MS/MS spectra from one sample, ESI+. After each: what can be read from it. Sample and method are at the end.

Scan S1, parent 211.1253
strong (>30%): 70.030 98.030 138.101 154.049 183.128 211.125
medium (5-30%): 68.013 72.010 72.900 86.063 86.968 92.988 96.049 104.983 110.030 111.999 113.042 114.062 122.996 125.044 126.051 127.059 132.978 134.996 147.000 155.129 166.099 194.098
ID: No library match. No formula scored well. RT = 2 s

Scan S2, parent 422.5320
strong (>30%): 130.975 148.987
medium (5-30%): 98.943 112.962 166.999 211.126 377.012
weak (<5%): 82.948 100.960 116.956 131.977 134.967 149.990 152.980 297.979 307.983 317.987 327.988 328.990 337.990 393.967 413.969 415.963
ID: Reads as inorganic or metal-containing ion. RT = 4 s

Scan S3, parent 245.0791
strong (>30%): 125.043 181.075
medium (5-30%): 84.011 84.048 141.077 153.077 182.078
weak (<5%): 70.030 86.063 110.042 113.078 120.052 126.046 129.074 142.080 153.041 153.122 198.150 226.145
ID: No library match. No formula scored well. Small ions: 153.077 C6H9N4O+, 141.077 C5H9N4O+. RT = 30 s

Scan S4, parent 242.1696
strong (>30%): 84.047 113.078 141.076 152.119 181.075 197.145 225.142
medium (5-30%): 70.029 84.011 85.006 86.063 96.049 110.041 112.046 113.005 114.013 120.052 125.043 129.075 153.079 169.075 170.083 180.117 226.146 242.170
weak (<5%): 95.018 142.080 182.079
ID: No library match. No formula scored well. Precursor loses NH3 to 225.142. Small ions: 152.119 C8H14N3+. RT = 30 s

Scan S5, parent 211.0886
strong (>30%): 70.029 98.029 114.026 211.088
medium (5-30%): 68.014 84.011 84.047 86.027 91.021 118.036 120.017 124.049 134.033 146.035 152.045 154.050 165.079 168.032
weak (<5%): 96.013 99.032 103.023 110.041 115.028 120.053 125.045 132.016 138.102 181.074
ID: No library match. No formula scored well. Small ions: 70.029 C3H4NO+, 68.014 C3H2NO+. RT = 31 s

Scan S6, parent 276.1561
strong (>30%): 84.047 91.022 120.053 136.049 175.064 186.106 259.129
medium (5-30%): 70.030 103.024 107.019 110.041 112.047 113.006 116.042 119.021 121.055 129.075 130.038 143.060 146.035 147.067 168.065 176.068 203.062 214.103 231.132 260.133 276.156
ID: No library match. No formula scored well. Precursor loses NH3 to 259.129. Small ions: 168.065 C8H10NO3+. RT = 33 s

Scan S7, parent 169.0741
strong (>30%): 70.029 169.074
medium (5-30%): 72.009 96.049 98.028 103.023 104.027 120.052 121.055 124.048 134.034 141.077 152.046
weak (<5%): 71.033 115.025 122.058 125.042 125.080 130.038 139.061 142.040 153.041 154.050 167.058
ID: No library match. No formula scored well. Small ions: 70.029 C3H4NO+. RT = 34 s

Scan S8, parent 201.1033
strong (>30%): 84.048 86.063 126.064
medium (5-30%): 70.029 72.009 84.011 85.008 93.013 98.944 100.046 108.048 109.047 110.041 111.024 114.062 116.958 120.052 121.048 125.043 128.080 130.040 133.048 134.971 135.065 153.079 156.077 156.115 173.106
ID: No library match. No formula scored well. Small ions: 70.029 C3H4NO+. RT = 35 s

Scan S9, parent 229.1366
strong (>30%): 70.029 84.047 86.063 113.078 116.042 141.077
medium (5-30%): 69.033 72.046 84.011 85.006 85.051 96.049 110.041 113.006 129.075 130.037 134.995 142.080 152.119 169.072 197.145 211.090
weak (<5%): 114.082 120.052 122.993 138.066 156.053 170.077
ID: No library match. No formula scored well. Small ions: 152.119 C8H14N3+, 69.033 C4H5O+. RT = 47 s

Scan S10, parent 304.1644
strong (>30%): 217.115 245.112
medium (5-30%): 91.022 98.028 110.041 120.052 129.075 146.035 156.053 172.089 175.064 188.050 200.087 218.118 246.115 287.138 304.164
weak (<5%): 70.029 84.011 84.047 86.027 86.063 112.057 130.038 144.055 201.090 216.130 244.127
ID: Probably not a sample metabolite as such: magnesium adduct ion, MgC14H29O3Cl+. RT = 49 s

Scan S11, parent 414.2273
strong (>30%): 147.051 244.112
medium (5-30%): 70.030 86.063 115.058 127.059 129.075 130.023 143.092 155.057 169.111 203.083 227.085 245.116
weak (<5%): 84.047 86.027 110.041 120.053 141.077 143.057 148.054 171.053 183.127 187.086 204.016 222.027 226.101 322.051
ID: Probably not a sample metabolite as such: magnesium adduct ion, MgC18H36N3O4S+. RT = 59 s

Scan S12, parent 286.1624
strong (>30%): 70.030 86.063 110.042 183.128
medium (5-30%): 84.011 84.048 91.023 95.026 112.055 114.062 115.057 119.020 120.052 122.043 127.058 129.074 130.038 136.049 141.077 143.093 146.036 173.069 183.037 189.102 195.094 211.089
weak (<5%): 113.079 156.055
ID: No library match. No formula scored well. Small ions: 143.093 C5H11N4O+, 141.077 C5H9N4O+. RT = 68 s

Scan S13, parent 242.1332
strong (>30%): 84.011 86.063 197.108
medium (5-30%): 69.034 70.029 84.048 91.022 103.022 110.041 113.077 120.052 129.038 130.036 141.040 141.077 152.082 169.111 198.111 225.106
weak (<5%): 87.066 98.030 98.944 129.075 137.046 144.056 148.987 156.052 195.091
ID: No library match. No formula scored well. Small ions: 152.082 C7H10N3O+, 70.029 C3H4NO+. RT = 70 s

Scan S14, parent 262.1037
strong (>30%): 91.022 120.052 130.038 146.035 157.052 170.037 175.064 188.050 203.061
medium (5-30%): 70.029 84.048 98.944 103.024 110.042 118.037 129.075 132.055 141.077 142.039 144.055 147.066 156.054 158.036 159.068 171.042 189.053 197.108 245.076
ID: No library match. No formula scored well. Precursor loses NH3 to 245.076. Small ions: 141.077 C5H9N4O+. RT = 71 s

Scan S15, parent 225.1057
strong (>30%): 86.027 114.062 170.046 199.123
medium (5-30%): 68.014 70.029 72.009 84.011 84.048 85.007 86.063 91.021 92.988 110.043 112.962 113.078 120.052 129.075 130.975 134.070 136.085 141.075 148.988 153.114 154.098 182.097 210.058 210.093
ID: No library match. No formula scored well. Small ions: 70.029 C3H4NO+. RT = 72 s

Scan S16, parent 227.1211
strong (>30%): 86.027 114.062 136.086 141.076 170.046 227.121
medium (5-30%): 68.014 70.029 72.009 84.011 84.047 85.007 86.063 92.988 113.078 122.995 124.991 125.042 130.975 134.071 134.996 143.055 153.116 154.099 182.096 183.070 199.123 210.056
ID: The ion at 114.062 would be the monomer if this is a proton-bound dimer. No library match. No formula scored well. Small ions: 68.014 C3H2NO+. RT = 77 s

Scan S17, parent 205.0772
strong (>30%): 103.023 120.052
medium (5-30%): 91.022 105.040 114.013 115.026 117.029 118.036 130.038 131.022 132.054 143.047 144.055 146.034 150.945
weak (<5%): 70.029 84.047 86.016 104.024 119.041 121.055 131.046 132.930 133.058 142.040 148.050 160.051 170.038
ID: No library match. No formula scored well. Precursor loses C3H9NO2 to 114.013. RT = 83 s

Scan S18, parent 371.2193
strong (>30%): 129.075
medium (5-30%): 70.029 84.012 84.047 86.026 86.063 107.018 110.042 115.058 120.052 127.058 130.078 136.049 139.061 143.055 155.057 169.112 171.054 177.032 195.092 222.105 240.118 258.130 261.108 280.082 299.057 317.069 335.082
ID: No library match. No formula scored well. Small ions: 139.061 C5H7N4O+, 70.029 C3H4NO+. RT = 84 s

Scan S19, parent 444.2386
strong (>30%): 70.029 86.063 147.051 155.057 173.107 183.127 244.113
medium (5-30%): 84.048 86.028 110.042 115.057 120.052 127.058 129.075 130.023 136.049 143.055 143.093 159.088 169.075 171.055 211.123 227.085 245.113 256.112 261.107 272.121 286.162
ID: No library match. No formula scored well. Small ions: 143.093 C5H11N4O+. RT = 85 s

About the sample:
Organism or sample type: Staphylococcus sp.
Acquired on: impact HD
Preparation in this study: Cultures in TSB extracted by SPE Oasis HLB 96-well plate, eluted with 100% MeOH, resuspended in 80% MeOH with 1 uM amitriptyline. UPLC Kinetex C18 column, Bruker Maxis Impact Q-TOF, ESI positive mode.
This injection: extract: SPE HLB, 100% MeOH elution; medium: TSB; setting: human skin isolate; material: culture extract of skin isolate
Dataset: Human Skin Microbiome Isolates
MassIVE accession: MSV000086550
